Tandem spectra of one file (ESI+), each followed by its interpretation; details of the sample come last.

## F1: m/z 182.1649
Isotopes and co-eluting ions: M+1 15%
139.1231:1.000 <C8H15N2+ loss of C2H5N>
89.7528:0.421
55.6597:0.445
Identity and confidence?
Ion formula C10H20N3+; adduct and structure open. This scan alone may not settle the call. Estimated probability 0.98. Eluted at 12.3 min. Energy setting: 50.

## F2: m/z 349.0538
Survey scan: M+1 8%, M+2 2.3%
137.0458:1.000 <C5H5N4O+>
97.0285:0.108 <C5H5O2+>
86.4626:0.042
62.4563:0.040
Which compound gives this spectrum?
[M+H]+ of C10H13N4O8P; probably Inosine-5'-monophosphate, O=c1nc[nH]c2c1ncn2C1OC(COP(=O)(O)O)C(O)C1O or a near isomer. Estimated probability 0.81. Eluted at 12.3 min. Energy setting: 50.
Ranked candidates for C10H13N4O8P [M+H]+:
Inosine-5'-monophosphate, O=c1nc[nH]c2c1ncn2C1OC(COP(=O)(O)O)C(O)C1O (15%)
Inosine 2'-phosphate, O=c1nc[nH]c2c1ncn2C1OC(CO)C(O)C1OP(=O)(O)O (3%)
not listed (82%)

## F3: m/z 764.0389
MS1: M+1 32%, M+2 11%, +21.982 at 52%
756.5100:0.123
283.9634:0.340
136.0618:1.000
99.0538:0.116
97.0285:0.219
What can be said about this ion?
Low-mass fragments fit 136.0618 C5H6N5+, 97.0285 C5H5O2+. Possible markers: 136.0618 (protonated adenine). Eluted at 12.3 min. Energy setting: 50.

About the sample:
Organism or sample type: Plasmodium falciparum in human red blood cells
Instrument: Thermo Orbitrap Exploris 240
Time: 12 h
Dose: 41 µM
Strain: PfD7-GFP
Health: infected
Material: red blood cells
This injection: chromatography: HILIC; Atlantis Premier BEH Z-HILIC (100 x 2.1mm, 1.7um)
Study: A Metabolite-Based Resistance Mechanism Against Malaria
